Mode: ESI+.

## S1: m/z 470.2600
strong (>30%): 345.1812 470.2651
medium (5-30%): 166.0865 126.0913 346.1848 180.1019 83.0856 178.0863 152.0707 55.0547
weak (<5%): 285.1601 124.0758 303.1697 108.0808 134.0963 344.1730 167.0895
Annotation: By mass alone: 152.0707 C8H10NO2+, 126.0913 C7H12NO+, 83.0856 C6H11+, 55.0547 C4H7+. Retention time: 3.6 min.

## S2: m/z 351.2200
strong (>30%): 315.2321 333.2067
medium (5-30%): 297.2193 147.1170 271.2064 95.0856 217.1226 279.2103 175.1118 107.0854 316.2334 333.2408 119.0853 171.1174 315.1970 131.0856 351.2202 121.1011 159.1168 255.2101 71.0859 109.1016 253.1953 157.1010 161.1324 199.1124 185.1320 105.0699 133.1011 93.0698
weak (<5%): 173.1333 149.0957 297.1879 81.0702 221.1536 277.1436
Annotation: By mass alone: 171.1174 C13H15+, 161.1324 C12H17+, 159.1168 C12H15+, 157.1010 C12H13+, 147.1170 C11H15+, 133.1011 C10H13+, 131.0856 C10H11+, 121.1011 C9H13+, 119.0853 C9H11+, 109.1016 C8H13+, 107.0854 C8H11+, 105.0699 C8H9+, 95.0856 C7H11+, 93.0698 C7H9+, 71.0859 C5H11+. Retention time: 4.8 min.

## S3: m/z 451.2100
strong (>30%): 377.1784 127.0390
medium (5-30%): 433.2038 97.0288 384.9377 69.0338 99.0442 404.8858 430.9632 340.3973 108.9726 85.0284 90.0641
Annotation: By mass alone: 127.0390 C6H7O3+, 99.0442 C5H7O2+, 97.0288 C5H5O2+, 85.0284 C4H5O2+, 69.0338 C4H5O+. Retention time: 0.5 min.

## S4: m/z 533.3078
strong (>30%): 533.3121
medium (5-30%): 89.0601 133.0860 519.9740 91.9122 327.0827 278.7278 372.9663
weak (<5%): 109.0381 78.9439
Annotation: By mass alone: 133.0860 C6H13O3+, 89.0601 C4H9O2+. Retention time: 3.0 min.

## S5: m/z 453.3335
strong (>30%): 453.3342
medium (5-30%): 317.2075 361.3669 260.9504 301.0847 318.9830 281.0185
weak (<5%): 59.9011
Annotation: The ion is C28H46NaO3+. This ion alone may not settle the call. Retention time: 7.5 min.

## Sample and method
Organism or sample type: Rattus norvegicus
Instrument: Q Exactive
Preparation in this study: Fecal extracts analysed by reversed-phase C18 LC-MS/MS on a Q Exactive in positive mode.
Material: feces
Setting: normal light-dark cycle
Treatment: prebiotic diet
Study: ONR Primary - Rat - fecal
Keywords: ONR, Stool, metabolomics, sleep, GNPS
